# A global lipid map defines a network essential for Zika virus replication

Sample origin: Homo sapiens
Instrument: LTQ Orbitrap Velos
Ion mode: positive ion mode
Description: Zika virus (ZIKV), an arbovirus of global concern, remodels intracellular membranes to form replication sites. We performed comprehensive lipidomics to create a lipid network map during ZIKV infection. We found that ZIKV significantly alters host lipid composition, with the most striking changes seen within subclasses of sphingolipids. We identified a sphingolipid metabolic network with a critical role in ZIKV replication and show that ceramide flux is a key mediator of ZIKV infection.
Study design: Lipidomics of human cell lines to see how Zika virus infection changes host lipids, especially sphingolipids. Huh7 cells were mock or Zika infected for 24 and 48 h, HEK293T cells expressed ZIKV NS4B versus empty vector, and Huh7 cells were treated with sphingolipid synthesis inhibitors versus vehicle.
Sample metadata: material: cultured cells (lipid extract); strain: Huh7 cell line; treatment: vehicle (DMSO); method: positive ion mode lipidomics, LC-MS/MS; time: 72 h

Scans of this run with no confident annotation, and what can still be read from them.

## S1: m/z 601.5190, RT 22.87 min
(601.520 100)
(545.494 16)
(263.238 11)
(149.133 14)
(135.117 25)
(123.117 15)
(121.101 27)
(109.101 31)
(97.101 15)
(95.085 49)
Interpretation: Ion C39H69O4+, likely [M+H-H2O]+ of C39H70O5; structure open.
Annotated peaks: 95.085: C7H11+; 97.101: C7H13+; 109.101: C8H13+; 121.101: C9H13+; 123.117: C9H15+; 135.117: C10H15+; 149.133: C11H17+; 263.238: C18H31O+; 545.494: C36H65O3+ loss of C3H4O; 601.520: C39H69O4+ (precursor)

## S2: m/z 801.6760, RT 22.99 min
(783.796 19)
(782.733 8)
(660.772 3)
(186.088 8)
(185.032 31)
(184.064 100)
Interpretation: Likely the lipid SM 41:2;O2 (C46H91N2O6P, [M+H]+). What was isolated is the M+2 isotope of that ion.

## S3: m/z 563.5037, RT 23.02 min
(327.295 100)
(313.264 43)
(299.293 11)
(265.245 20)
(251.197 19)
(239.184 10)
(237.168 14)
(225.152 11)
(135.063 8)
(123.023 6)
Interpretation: Composition C36H67O4+; not identified further. A better scan would help confirm this. Some main peaks are unassigned, so the spectrum may be mixed.

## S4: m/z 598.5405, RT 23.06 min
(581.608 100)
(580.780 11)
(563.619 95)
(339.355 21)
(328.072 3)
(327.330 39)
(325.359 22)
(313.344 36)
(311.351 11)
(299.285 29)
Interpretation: Best ion formula, uncertain: C36H72NO5+. A better scan would help confirm this. Some main peaks are unassigned, so the spectrum may be mixed.

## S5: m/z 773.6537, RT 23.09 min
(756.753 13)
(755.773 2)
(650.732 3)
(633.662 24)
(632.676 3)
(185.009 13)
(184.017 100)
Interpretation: Composition C44H90N2O6P+; not identified further. A better scan would help confirm this.

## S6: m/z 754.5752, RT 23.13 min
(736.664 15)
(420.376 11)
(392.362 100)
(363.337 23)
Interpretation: Composition C43H81NO7P+; not identified further. A better scan would help confirm this.

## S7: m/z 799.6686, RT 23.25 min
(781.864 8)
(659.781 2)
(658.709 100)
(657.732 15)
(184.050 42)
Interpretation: A weak lead: PE-Cer 44:2;O2, C46H91N2O6P, [M+H]+. A better scan would help confirm this.

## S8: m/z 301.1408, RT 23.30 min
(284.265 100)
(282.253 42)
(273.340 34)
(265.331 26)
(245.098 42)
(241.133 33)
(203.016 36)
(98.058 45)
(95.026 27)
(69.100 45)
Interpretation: Best ion formula, uncertain: C16H22NaO4+. This ion alone may not settle the call. Some main peaks are unassigned, so the spectrum may be mixed.

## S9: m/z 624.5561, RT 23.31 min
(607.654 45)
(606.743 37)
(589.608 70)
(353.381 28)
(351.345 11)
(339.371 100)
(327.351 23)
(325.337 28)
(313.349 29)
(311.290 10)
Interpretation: Best ion formula, uncertain: C38H74NO5+. A better scan would help confirm this. Some main peaks are unassigned, so the spectrum may be mixed.

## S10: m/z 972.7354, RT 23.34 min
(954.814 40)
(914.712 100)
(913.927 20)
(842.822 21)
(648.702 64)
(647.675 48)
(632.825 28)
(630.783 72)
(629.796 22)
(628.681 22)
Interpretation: Best ion formula, uncertain: C54H102NO13+.

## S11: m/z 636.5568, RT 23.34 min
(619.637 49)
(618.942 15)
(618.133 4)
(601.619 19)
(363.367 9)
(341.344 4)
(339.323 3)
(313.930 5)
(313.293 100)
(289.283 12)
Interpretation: Composition C39H74NO5+; not identified further. A better scan would help confirm this. Some main peaks are unassigned, so the spectrum may be mixed.

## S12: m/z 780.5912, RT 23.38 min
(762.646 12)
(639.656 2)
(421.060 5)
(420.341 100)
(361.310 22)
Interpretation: Composition C45H83NO7P+; not identified further. Likely class: Glycerophospholipids. A better scan would help confirm this.
Annotated peaks: 361.310: C24H41O2+

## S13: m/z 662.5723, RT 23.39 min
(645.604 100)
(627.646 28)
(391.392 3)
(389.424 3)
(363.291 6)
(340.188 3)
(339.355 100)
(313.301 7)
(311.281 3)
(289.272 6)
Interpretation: Composition C41H76NO5+; not identified further. A better scan would help confirm this. Some main peaks are unassigned, so the spectrum may be mixed.

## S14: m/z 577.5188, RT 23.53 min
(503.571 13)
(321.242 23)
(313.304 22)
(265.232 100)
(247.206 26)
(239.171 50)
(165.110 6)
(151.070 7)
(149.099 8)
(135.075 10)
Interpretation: Composition C37H69O4+; not identified further. A better scan would help confirm this. Some main peaks are unassigned, so the spectrum may be mixed.

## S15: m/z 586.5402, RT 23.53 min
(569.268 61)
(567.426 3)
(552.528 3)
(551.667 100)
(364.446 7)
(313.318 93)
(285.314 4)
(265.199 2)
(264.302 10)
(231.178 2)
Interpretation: Best ion formula, uncertain: C35H72NO5+. Some main peaks are unassigned, so the spectrum may be mixed.
